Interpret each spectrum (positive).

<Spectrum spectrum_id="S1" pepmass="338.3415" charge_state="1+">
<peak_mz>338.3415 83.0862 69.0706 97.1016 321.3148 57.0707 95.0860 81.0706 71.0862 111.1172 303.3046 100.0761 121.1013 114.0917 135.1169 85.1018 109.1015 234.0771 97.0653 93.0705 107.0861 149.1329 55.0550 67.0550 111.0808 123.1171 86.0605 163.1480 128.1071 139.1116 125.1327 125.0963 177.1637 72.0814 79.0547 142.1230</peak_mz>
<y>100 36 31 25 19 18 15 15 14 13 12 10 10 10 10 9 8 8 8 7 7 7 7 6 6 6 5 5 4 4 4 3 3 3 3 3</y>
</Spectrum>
Likely formula C22H43NO ([M+H]+, ion C22H44NO+). Class: Fatty Acyls. Estimated probability 0.94. RT = 589 s Energy setting: 35.
Annotated peaks: 55.0550 = C4H7+; 57.0707 = C4H9+; 67.0550 = C5H7+; 69.0706 = C5H9+; 71.0862 = C5H11+; 72.0814 = C4H10N+; 79.0547 = C6H7+; 81.0706 = C6H9+; 83.0862 = C6H11+; 85.1018 = C6H13+; 86.0605 = C4H8NO+; 93.0705 = C7H9+; 95.0860 = C7H11+; 97.0653 = C6H9O+; 97.1016 = C7H13+; 100.0761 = C5H10NO+; 107.0861 = C8H11+; 109.1015 = C8H13+; 111.0808 = C7H11O+; 111.1172 = C8H15+; 114.0917 = C6H12NO+; 121.1013 = C9H13+; 123.1171 = C9H15+; 125.0963 = C8H13O+; 125.1327 = C9H17+; 128.1071 = C7H14NO+; 135.1169 = C10H15+; 139.1116 = C9H15O+ (loss of C13H29N); 142.1230 = C8H16NO+ (loss of C14H28); 149.1329 = C11H17+ (loss of C11H27NO); 163.1480 = C12H19+ (loss of C10H25NO); 177.1637 = C13H21+ (loss of C9H23NO); 303.3046 = C22H39+ (loss of H2O + NH3); 338.3415 = precursor

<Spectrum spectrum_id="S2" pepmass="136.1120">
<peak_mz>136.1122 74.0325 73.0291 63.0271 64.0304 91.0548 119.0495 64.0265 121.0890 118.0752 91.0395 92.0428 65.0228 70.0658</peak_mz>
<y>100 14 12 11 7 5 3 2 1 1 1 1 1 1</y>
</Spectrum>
Tentative composition C9H14N+. The spectrum may be mixed. RT = 593 s Energy setting: 35.

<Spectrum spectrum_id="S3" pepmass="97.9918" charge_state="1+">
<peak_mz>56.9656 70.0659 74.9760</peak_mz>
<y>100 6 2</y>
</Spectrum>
Reads as inorganic or metal-containing ion. Estimated probability 0.80. RT = 586 s Energy setting: 35.

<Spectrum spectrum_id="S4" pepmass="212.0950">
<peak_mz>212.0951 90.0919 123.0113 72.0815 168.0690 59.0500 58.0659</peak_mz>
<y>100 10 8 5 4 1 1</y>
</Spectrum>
Ion formula C7H18NO4S+; adduct and structure open. Class: Organic sulfonic acids and derivatives. Estimated probability 1.00. RT = 592 s Energy setting: 35.
Annotated peaks: 58.0659 = C3H8N+ (loss of C4H10O4S); 59.0500 = C3H7O+ (loss of C4H11NO3S); 72.0815 = C4H10N+ (loss of C3H8O4S); 90.0919 = C4H12NO+ (loss of C3H6O3S); 123.0113 = C3H7O3S+ (loss of C4H11NO); 168.0690 = C5H14NO3S+ (loss of C2H4O); 212.0951 = precursor
Possible structures for C7H17NO4S [M+H]+ (probability): C[N+](C)(CCO)CCCS(=O)(=O)[O-]: 0.30; other: 0.70

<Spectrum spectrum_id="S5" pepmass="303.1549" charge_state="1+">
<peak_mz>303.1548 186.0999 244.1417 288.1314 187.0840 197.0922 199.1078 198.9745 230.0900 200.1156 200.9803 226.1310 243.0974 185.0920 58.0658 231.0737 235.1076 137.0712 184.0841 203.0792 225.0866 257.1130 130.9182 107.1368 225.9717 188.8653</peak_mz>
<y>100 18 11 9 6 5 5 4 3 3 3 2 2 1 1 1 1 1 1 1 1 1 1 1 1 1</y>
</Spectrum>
[M+H]+ of C13H22N2O6; a weak lead is COC1=C(NCC(C)O)CC(O)(CO)CC1=NCC(=O)O or something close to it. Estimated probability 0.52. RT = 586 s Energy setting: 35.
Annotated peaks: 58.0658 = C3H8N+; 185.0920 = C8H13N2O3+ (loss of C5H10O3); 197.0922 = C9H13N2O3+ (loss of C4H10O3); 199.1078 = C9H15N2O3+ (loss of C4H8O3); 226.1310 = C11H18N2O3+•; 230.0900 = C9H14N2O5+•; 235.1076 = C12H15N2O3+ (loss of CH8O3); 243.0974 = C10H15N2O5+ (loss of C3H8O); 303.1548 = precursor
Possible structures for C13H22N2O6 [M+H]+ (probability): Palythinol, COC1=C(NC(C)CO)CC(O)(CO)CC1=NCC(=O)O: 0.30; COC1=C(NCC(C)O)CC(O)(CO)CC1=NCC(=O)O: 0.19; CN=C1CC(O)(CO)CC(NC(C(=O)O)C(C)O)=C1OC: 0.09; other: 0.42

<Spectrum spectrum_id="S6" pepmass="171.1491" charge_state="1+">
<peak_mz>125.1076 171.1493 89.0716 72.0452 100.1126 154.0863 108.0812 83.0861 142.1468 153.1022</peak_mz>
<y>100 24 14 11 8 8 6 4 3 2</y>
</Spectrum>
Likely formula C9H18N2O ([M+H]+, ion C9H19N2O+). Estimated probability 0.82. The spectrum may be mixed. RT = 596 s Energy setting: 35.
Annotated peaks: 72.0452 = C3H6NO+ (loss of C6H13N); 89.0716 = C3H9N2O+ (loss of C6H10); 100.1126 = C6H14N+ (loss of C3H5NO); 108.0812 = C7H10N+ (loss of C2H9NO); 125.1076 = C7H13N2+ (loss of C2H6O); 171.1493 = precursor

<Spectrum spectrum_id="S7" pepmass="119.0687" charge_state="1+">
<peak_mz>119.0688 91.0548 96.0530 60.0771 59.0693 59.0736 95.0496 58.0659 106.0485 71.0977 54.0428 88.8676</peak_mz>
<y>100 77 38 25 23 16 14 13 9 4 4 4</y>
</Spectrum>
Tentative composition C8H8N+. The selected precursor is its M+1 isotope peak. RT = 598 s Energy setting: 35.

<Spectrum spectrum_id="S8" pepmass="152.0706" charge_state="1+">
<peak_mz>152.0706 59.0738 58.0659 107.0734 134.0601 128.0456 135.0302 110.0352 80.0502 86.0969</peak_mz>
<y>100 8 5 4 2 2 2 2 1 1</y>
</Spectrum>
Likely formula C8H9NO2 ([M+H]+, ion C8H10NO2+). The spectrum may be mixed. RT = 580 s Energy setting: 35.

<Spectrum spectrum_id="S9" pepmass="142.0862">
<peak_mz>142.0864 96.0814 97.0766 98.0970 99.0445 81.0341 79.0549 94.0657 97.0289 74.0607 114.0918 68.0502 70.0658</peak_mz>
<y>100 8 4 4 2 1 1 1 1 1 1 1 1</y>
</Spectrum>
Likely formula C7H11NO2 ([M+H]+, ion C7H12NO2+). Estimated probability 0.77. RT = 594 s Energy setting: 35.
Annotated peaks: 68.0502 = C4H6N+ (loss of C3H6O2); 70.0658 = C4H8N+ (loss of C3H4O2); 74.0607 = C3H8NO+ (loss of C4H4O); 79.0549 = C6H7+ (loss of CH5NO2); 81.0341 = C5H5O+ (loss of C2H7NO); 94.0657 = C6H8N+ (loss of CH4O2); 96.0814 = C6H10N+ (loss of CH2O2); 97.0289 = C5H5O2+ (loss of C2H7N); 98.0970 = C6H12N+ (loss of CO2); 99.0445 = C5H7O2+ (loss of C2H5N); 114.0918 = C6H12NO+ (loss of CO); 142.0864 = precursor
Possible structures for C7H11NO2 [M+H]+ (probability): Arecaidine, CN1CCC=C(C(=O)O)C1: 0.24; 3-(dimethylaminomethylidene)oxolan-2-one, CN(C)C=C1CCOC1=O: 0.09; other: 0.67

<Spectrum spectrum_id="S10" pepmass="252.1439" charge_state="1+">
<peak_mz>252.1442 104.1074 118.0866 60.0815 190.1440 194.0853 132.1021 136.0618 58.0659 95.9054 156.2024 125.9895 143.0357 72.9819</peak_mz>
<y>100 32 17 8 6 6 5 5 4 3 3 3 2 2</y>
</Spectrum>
Tentative composition C10H22NO6+. Estimated probability 0.57. RT = 587 s Energy setting: 35.
Annotated peaks: 58.0659 = C3H8N+ (loss of C7H14O6); 60.0815 = C3H10N+ (loss of C7H12O6); 104.1074 = C5H14NO+ (loss of C5H8O5); 118.0866 = C5H12NO2+ (loss of C5H10O4); 132.1021 = C6H14NO2+ (loss of C4H8O4); 136.0618 = C4H10NO4+ (loss of C6H12O2); 190.1440 = C9H20NO3+ (loss of CH2O3); 252.1442 = precursor
Possible structures for C10H22NO6 [M]+ (probability): C[N+](C)(C)CCOC(=O)C(O)C(O)C(O)CO (in silico): 0.14; other: 0.86

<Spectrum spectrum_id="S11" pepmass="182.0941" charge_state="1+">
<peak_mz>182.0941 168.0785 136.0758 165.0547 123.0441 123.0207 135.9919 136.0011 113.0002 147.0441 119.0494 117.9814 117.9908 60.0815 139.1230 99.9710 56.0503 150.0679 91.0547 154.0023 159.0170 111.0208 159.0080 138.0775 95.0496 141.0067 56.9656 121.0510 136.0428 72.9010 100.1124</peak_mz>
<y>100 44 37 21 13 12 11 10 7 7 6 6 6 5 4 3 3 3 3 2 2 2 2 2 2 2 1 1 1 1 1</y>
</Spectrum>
Fragments with one fitting formula: 136.0758 C8H10NO+, 123.0441 C7H7O2+, 91.0547 C7H7+, 60.0815 C3H10N+. Possible markers: 136.0758 (tyrosine immonium). The spectrum may be mixed. RT = 585 s Energy setting: 35.

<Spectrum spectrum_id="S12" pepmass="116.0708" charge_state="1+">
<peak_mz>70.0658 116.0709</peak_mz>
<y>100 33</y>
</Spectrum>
Tentatively Proline, O=C(O)C1CCCN1 (C5H9NO2, [M+H]+). Class: Carboxylic acids and derivatives. Estimated probability 0.58. RT = 590 s Energy setting: 35.
Annotated peaks: 70.0658 = C4H8N+ (loss of CH2O2); 116.0709 = precursor
Possible structures for C5H9NO2 [M+H]+ (probability): Proline, O=C(O)C1CCCN1: 0.58; other: 0.42

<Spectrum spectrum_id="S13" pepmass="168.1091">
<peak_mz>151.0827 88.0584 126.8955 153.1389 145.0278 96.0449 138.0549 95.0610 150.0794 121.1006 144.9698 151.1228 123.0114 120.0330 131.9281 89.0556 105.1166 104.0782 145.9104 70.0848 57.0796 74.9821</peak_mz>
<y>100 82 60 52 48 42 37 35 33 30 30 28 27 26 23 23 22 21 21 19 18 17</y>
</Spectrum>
Precursor loses NH3 to 151.0827. The spectrum may be mixed. RT = 594 s Energy setting: 35.

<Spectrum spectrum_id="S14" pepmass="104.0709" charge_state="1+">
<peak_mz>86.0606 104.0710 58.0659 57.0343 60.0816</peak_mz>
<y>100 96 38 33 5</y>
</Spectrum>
Likely 3-aminoisobutanoic acid, CC(CN)C(=O)O (C4H9NO2, [M+H]+). Estimated probability 0.80. RT = 579 s Energy setting: 35.
Annotated peaks: 57.0343 = C3H5O+ (loss of CH5NO); 58.0659 = C3H8N+ (loss of CH2O2); 60.0816 = C3H10N+ (loss of CO2); 86.0606 = C4H8NO+ (loss of H2O); 104.0710 = precursor
Possible structures for C4H9NO2 [M+H]+ (probability): 3-aminoisobutanoic acid, CC(CN)C(=O)O: 0.80; other: 0.20

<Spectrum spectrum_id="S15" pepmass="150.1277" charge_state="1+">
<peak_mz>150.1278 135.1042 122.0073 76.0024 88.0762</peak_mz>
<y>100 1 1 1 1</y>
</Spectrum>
Ion formula C10H16N+; adduct and structure open. RT = 596 s Energy setting: 35.

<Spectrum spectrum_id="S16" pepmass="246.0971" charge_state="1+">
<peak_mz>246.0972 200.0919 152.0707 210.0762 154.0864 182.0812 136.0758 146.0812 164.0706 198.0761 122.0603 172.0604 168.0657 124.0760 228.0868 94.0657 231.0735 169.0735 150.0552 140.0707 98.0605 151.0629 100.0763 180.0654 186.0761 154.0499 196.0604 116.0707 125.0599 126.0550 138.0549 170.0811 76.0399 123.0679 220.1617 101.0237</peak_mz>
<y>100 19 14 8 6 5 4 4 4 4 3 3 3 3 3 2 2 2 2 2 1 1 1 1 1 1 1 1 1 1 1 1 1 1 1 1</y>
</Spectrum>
Tentatively Mycosporine glycine, COC1=C(NCC(=O)O)CC(O)(CO)CC1=O (C10H15NO6, [M+H]+). Class: Carboxylic acids and derivatives. Estimated probability 0.53. RT = 594 s Energy setting: 35.
Annotated peaks: 76.0399 = C2H6NO2+ (loss of C8H10O4); 94.0657 = C6H8N+ (loss of C4H8O6); 98.0605 = C5H8NO+ (loss of C5H8O5); 100.0763 = C5H10NO+ (loss of C5H6O5); 101.0237 = C4H5O3+ (loss of C6H11NO3); 116.0707 = C5H10NO2+ (loss of C5H6O4); 122.0603 = C7H8NO+ (loss of C3H8O5); 124.0760 = C7H10NO+ (loss of C3H6O5); 125.0599 = C7H9O2+ (loss of C3H7NO4); 126.0550 = C6H8NO2+ (loss of C4H8O4); 136.0758 = C8H10NO+ (loss of C2H6O5); 138.0549 = C7H8NO2+ (loss of C3H8O4); 140.0707 = C7H10NO2+ (loss of C3H6O4); 146.0812 = C6H12NO3+ (loss of C4H4O3); 150.0552 = C8H8NO2+ (loss of C2H8O4); 152.0707 = C8H10NO2+ (loss of C2H6O4); 154.0499 = C7H8NO3+ (loss of C3H8O3); 154.0864 = C8H12NO2+ (loss of C2H4O4); 164.0706 = C9H10NO2+ (loss of CH6O4); 168.0657 = C8H10NO3+ (loss of C2H6O3); 169.0735 = C8H11NO3+•; 170.0811 = C8H12NO3+ (loss of C2H4O3); 172.0604 = C7H10NO4+ (loss of C3H6O2); 180.0654 = C9H10NO3+ (loss of CH6O3); 182.0812 = C9H12NO3+ (loss of CH2O2 + H2O); 186.0761 = C8H12NO4+ (loss of C2H4O2); 196.0604 = C9H10NO4+ (loss of CH6O2); 198.0761 = C9H12NO4+ (loss of CH4O2); 200.0919 = C9H14NO4+ (loss of CH2O2); 210.0762 = C10H12NO4+ (loss of 2 H2O); 228.0868 = C10H14NO5+ (loss of H2O); 231.0735 = C9H13NO6+•; 246.0972 = precursor
Possible structures for C10H15NO6 [M+H]+ (probability): Mycosporine glycine, COC1=C(NCC(=O)O)CC(O)(CO)CC1=O: 0.53; other: 0.47

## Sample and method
MS platform: Q Exactive
Sample metadata: material: marine particulate matter on filter; method: HILIC positive mode DDA; setting: Puget Sound seawater, 8 m depth, summer; latitude and longitude as deposited: 48.15 N, 123.01 W; time: 24 hours; treatment: 13C7,15N-labelled homarine; dose: 90 nM
Study: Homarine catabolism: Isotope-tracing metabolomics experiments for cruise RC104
